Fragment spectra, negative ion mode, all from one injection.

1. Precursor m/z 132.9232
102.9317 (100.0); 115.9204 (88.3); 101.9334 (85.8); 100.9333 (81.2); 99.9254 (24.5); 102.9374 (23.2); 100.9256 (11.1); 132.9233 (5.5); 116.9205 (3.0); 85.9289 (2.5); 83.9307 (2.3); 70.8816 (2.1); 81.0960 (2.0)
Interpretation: Reads as inorganic or metal-containing ion. Confidence 0.80. Eluted at 12.0 min. CE 35.

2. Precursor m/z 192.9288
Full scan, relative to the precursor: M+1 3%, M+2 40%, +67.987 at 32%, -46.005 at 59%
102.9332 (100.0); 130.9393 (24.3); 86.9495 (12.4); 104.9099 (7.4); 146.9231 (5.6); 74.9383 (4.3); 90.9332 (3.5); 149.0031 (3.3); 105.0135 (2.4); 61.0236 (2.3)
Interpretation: Reads as inorganic or metal-containing ion. Confidence 0.80. Eluted at 12.0 min. CE 35.

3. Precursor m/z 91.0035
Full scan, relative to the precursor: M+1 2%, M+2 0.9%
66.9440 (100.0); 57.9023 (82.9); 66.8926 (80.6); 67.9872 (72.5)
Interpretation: Reads as inorganic or metal-containing ion. Confidence 0.65. Eluted at 12.0 min. CE 35.

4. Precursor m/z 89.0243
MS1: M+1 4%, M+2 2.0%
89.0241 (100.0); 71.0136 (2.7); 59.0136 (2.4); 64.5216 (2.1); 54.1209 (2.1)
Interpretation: Tentatively Glyceraldehyde, O=CC(O)CO or a related isomer (C3H6O3, [M-H]-). Confidence 0.53. Eluted at 12.0 min. CE 35.
Peak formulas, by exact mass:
  m/z 89.0241 C3H5O3- (precursor)
  m/z 71.0136 C3H3O2- (loss of H2O)
  m/z 59.0136 C2H3O2- (loss of CH2O)
Candidates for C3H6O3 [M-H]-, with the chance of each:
  30% Lactic acid, CC(O)C(=O)O
  23% Glyceraldehyde, O=CC(O)CO
  47% other

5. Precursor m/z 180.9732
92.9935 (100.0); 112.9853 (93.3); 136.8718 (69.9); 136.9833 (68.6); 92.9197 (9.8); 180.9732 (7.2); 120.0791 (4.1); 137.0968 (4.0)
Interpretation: Tentatively Trifluoroacetic acid, O=C(O)C(F)(F)F (C2HF3O2, [M-H+HCOONa]-). This ion alone may not settle the call. Confidence 0.68. The spectrum may be mixed. Eluted at 12.1 min. CE 35.
Peak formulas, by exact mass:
  m/z 180.9732 C3HF3NaO4- (precursor)
  m/z 136.9833 C2HF3NaO2- (loss of CO2)
  m/z 112.9853 C2F3O2- (loss of CHNaO2)

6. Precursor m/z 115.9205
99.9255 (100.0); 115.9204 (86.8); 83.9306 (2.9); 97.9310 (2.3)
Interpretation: Reads as inorganic or metal-containing ion. A better scan would help confirm this. Confidence 0.78. Eluted at 12.1 min. CE 35.

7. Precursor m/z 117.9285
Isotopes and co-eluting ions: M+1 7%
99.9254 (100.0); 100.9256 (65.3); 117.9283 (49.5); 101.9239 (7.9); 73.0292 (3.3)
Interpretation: Reads as inorganic or metal-containing ion. Confidence 0.80. Eluted at 12.1 min. CE 35.

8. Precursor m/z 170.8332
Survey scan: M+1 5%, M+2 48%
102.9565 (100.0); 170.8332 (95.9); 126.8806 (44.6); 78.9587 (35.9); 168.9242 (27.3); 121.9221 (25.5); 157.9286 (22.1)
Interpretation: Reads as inorganic or metal-containing ion. A better scan would help confirm this. Confidence 0.78. Eluted at 12.1 min. CE 35.

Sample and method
Organism: Homo sapiens
MS platform: Thermo Fusion Tribrid Orbitrap
Preparation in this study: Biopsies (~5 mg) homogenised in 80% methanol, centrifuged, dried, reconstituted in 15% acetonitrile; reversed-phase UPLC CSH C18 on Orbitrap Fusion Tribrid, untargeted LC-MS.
Clinical group: non-IBD control
Material: colon biopsy
Treatment: none (non-IBD control)
Run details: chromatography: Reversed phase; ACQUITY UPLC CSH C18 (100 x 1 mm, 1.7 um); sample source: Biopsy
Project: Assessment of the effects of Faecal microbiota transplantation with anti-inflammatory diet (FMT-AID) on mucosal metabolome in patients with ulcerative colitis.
